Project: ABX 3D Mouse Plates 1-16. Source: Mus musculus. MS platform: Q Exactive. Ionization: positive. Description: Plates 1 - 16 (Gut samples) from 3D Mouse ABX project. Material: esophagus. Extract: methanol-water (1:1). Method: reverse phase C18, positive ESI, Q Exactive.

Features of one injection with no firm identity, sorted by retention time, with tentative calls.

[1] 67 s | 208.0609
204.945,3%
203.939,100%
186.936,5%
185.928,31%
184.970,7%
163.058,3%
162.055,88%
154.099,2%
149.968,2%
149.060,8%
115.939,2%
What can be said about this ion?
C10H10NO4+; most likely C10H9NO4 as [M+H]+. No structure assigned. Much of the strong signal is not assigned to this ion.

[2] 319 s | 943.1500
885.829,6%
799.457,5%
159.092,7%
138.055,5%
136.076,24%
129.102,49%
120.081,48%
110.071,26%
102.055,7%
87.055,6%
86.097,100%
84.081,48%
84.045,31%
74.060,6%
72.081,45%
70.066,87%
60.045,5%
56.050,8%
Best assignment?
Small ions: 159.092 C10H11N2+, 138.055 C7H8NO2+, 136.076 C8H10NO+, 129.102 C6H13N2O+, 120.081 C8H10N+, 110.071 C5H8N3+, 102.055 C4H8NO2+, 87.055 C3H7N2O+, 86.097 C5H12N+, 84.081 C5H10N+, 84.045 C4H6NO+, 74.060 C3H8NO+, 72.081 C4H10N+, 70.066 C4H8N+, 60.045 C2H6NO+, 56.050 C3H6N+. No formula scored well. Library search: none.

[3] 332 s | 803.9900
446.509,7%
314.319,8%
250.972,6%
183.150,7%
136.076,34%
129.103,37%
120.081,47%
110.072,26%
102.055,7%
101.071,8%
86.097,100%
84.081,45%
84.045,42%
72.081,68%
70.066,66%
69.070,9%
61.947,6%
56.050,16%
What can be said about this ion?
Small ions: 136.076 C8H10NO+, 129.103 C6H13N2O+, 120.081 C8H10N+, 110.072 C5H8N3+, 102.055 C4H8NO2+, 101.071 C4H9N2O+, 86.097 C5H12N+, 84.081 C5H10N+, 84.045 C4H6NO+, 72.081 C4H10N+, 70.066 C4H8N+, 69.070 C5H9+, 56.050 C3H6N+. No formula scored well. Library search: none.

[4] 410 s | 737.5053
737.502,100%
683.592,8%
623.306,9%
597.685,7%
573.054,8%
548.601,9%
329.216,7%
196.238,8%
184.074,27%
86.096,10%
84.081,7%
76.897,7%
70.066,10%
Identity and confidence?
Small ions: 86.096 C5H12N+, 84.081 C5H10N+, 70.066 C4H8N+. No formula scored well. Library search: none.
